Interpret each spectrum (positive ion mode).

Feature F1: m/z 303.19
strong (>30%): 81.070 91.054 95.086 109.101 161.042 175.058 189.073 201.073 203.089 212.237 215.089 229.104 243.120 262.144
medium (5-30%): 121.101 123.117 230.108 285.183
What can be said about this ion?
Fragments with one fitting formula: 123.117 C9H15+, 121.101 C9H13+, 109.101 C8H13+, 95.086 C7H11+, 91.054 C7H7+, 81.070 C6H9+. Commonly read as 91.054 (benzyl or tropylium), though other structures fit. tR 10.4 min.

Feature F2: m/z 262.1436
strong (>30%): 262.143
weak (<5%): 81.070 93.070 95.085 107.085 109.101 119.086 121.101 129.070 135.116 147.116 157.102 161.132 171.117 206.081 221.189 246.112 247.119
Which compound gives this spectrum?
Fragments with one fitting formula: 171.117 C13H15+, 161.132 C12H17+, 157.102 C12H13+, 147.116 C11H15+, 135.116 C10H15+, 129.070 C10H9+, 121.101 C9H13+, 119.086 C9H11+, 109.101 C8H13+, 107.085 C8H11+, 95.085 C7H11+, 93.070 C7H9+, 81.070 C6H9+. tR 10.5 min.

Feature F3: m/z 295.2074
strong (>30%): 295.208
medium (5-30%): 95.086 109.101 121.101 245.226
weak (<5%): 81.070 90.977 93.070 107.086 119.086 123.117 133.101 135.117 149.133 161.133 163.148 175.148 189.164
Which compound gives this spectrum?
Fragments with one fitting formula: 163.148 C12H19+, 161.133 C12H17+, 149.133 C11H17+, 135.117 C10H15+, 133.101 C10H13+, 123.117 C9H15+, 121.101 C9H13+, 119.086 C9H11+, 109.101 C8H13+, 107.086 C8H11+, 95.086 C7H11+, 93.070 C7H9+, 81.070 C6H9+. tR 10.5 min.

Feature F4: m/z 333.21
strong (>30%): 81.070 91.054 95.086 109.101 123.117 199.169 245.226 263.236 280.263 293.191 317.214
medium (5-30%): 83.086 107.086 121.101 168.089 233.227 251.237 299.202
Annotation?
Fragments with one fitting formula: 123.117 C9H15+, 121.101 C9H13+, 109.101 C8H13+, 107.086 C8H11+, 95.086 C7H11+, 91.054 C7H7+, 83.086 C6H11+, 81.070 C6H9+. Commonly read as 91.054 (benzyl or tropylium), though other structures fit. tR 10.5 min.

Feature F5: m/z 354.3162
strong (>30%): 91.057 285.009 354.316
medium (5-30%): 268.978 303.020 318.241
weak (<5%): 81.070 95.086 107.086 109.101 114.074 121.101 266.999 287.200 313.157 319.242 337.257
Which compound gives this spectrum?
Fragments with one fitting formula: 109.101 C8H13+, 95.086 C7H11+. tR 10.5 min.

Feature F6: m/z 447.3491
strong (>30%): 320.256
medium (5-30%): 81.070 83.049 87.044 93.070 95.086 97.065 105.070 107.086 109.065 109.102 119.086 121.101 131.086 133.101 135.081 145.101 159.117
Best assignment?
Fragments with one fitting formula: 159.117 C12H15+, 145.101 C11H13+, 131.086 C10H11+, 121.101 C9H13+, 119.086 C9H11+, 109.102 C8H13+, 107.086 C8H11+, 105.070 C8H9+, 95.086 C7H11+, 93.070 C7H9+, 87.044 C4H7O2+, 81.070 C6H9+. tR 10.5 min.

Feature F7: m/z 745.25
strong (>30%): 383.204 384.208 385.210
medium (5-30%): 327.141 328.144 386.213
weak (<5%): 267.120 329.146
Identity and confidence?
No annotation. tR 10.5 min.

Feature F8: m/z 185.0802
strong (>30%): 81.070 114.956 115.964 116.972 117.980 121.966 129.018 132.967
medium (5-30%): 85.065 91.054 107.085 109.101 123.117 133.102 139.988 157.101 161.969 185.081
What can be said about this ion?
Fragments with one fitting formula: 109.101 C8H13+, 107.085 C8H11+, 91.054 C7H7+, 81.070 C6H9+. tR 10.6 min.

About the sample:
Source given for the study: environmental samples
MS platform: Q Exactive
Preparation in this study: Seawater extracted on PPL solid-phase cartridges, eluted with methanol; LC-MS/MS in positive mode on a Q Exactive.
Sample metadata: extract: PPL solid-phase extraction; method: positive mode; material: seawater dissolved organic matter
Study: Marine DOM Hawaii K-Bay Survey
